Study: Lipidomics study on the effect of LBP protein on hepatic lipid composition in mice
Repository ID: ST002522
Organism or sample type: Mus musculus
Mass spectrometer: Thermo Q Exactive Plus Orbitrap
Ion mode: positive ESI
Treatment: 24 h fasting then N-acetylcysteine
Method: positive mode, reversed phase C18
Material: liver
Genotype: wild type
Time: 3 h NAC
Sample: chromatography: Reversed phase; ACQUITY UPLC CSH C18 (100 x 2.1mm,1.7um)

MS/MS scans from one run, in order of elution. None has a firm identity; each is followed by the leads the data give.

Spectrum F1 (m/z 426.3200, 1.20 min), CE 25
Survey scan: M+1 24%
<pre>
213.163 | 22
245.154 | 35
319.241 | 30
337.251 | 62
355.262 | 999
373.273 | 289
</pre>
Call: [M+NH4]+ of C24H40O5; best candidate, uncertain: cholic acid, CC(CCC(=O)O)C1CCC2C3C(O)CC4CC(O)CCC4(C)C3CC(O)C12C.

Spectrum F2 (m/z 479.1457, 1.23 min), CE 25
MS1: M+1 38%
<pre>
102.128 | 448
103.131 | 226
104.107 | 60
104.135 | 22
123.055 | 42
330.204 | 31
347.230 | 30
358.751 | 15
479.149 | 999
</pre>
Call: Ion formula probably C25H28KO7+. Another ion of the same compound would help confirm this.

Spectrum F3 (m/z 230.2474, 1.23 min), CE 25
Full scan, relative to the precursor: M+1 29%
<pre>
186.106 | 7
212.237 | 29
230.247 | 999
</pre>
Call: Ion formula C14H32NO+; adduct and structure open. This scan alone may not settle the call. (p = 0.96).
Chance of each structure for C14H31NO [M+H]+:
- 0.20 14-aminotetradecan-1-ol, NCCCCCCCCCCCCCCO
- 0.09 12-(dimethylamino)dodecan-6-ol, CCCCCC(O)CCCCCCN(C)C
- 0.71 not listed
Peaks:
- 230.247 = precursor
- 212.237 = C14H30N+

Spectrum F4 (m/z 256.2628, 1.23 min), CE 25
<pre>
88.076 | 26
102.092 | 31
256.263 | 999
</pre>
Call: C16H34NO+; most likely C16H33NO as [M+H]+. No structure assigned. (p = 0.89).
Chance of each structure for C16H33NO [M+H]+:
- 0.30 Palmitamide, CCCCCCCCCCCCCCCC(N)=O
- 0.06 N-methylpentadecanamide, CCCCCCCCCCCCCCC(=O)NC
- 0.03 N-tetradecylacetamide, CCCCCCCCCCCCCCNC(C)=O
- 0.61 not listed
Peaks:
- 256.263 = precursor
- 102.092 = C5H12NO+
- 88.076 = C4H10NO+

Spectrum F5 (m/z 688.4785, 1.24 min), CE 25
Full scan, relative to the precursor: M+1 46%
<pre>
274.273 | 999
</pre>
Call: Formula candidates: C40H66NO8+ (score 0.42, explains 78%).

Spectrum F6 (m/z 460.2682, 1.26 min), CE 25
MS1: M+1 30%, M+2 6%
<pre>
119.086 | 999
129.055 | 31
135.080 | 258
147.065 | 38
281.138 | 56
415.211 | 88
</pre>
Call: Formula candidates: C26H38NO6+ (score 0.89, explains 100%). Assuming C26H38NO6+: assigned ions: 415.211 C24H31O6+, 281.138 C15H21O5+, 135.080 C9H11O+, 119.086 C9H11+.

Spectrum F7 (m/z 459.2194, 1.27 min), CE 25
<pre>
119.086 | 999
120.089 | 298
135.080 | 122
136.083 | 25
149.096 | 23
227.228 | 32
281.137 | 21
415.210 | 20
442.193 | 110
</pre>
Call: Ion formula probably C25H32NO7+. The selected precursor is its M+1 isotope peak. (p = 0.71) The spectrum may be mixed.

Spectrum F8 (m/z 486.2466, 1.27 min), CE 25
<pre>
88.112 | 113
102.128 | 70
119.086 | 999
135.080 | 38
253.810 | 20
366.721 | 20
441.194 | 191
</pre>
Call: Fragments with one fitting formula: 119.086 C9H11+, 102.128 C6H16N+, 88.112 C5H14N+.

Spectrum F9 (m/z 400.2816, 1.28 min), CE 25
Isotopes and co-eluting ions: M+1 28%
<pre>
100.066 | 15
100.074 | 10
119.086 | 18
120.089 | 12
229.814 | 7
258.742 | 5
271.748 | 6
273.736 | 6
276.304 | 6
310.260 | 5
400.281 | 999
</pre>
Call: Ion formula C20H43KNO4+; adduct and structure open. Another ion of the same compound would help confirm this.

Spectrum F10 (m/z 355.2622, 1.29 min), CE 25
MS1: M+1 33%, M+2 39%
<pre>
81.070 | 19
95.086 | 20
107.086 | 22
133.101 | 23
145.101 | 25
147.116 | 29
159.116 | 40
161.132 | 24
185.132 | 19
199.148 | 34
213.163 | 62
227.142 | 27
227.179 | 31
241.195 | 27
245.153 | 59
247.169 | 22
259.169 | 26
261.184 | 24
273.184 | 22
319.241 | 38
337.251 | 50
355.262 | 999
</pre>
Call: C24H35O2+; most likely C24H38O4 as [M+H-2H2O]+. No structure assigned. Class: Steroids and steroid derivatives. (p = 0.86).
Chance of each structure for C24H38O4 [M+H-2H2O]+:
- 0.14 Apocholic acid, CC(CCC(=O)O)C1CCC2=C3CCC4CC(O)CCC4(C)C3CC(O)C21C
- 0.08 CC(CCC(=O)O)C1CCC2C3C(O)CC4CCC=CC4(C)C3CC(O)C12C
- 0.78 not listed
Peaks:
- 355.262 = precursor
- 259.169 = C17H23O2+
- 247.169 = C16H23O2+
- 241.195 = C18H25+
- 227.179 = C17H23+
- 213.163 = C16H21+
- 199.148 = C15H19+
- 185.132 = C14H17+
- 161.132 = C12H17+
- 159.116 = C12H15+
- 147.116 = C11H15+
- 145.101 = C11H13+
- 133.101 = C10H13+
- 107.086 = C8H11+
- 95.086 = C7H11+
- 81.070 = C6H9+

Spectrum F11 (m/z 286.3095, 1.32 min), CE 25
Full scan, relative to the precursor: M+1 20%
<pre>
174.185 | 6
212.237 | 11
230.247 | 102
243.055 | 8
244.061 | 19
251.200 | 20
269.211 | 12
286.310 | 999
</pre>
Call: Ion formula probably C18H40NO+. (p = 0.65).
Peaks:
- 286.310 = precursor
- 230.247 = C14H32NO+
- 212.237 = C14H30N+
- 174.185 = C10H24NO+

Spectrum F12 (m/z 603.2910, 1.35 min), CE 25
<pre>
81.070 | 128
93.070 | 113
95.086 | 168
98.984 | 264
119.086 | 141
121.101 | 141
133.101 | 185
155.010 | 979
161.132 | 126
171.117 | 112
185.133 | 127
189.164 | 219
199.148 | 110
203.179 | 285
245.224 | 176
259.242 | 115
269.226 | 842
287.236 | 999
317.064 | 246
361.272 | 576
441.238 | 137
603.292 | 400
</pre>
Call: Ion formula probably C29H48O11P+. (p = 0.69).
Peaks:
- 603.292 = precursor
- 317.064 = C9H18O10P+
- 269.226 = C20H29+
- 259.242 = C19H31+
- 203.179 = C15H23+
- 199.148 = C15H19+
- 189.164 = C14H21+
- 185.133 = C14H17+
- 171.117 = C13H15+
- 161.132 = C12H17+
- 155.010 = C3H8O5P+
- 133.101 = C10H13+
- 121.101 = C9H13+
- 119.086 = C9H11+
- 98.984 = H4O4P+
- 95.086 = C7H11+
- 93.070 = C7H9+
- 81.070 = C6H9+

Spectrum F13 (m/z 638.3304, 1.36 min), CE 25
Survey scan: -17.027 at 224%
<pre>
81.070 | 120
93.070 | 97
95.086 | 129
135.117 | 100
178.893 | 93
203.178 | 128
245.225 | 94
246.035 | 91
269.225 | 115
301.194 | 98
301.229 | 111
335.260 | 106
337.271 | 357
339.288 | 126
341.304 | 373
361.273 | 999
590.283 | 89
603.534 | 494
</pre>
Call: Ion formula probably C29H53NO12P+. This scan alone may not settle the call.

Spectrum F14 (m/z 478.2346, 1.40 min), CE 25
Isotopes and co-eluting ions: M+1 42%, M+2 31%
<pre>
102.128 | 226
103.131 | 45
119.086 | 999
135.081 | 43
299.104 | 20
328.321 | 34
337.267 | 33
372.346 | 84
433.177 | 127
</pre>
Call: Formula candidates: C26H37ClNO5+ (score 0.21, explains 73%). Losses from the precursor: C2H7N to 433.177. Fragments with one fitting formula: 119.086 C9H11+, 102.128 C6H16N+.

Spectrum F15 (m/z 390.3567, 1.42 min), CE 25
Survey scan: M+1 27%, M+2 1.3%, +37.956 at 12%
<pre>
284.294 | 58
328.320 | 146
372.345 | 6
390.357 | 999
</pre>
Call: Ion formula probably C22H48NO4+. (p = 0.60).
Chance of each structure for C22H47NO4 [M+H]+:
- 0.26 CCCCCCCCCCCCCCN(CCOCCO)CCOCCO
- 0.74 not listed
Peaks:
- 390.357 = precursor
- 328.320 = C20H42NO2+
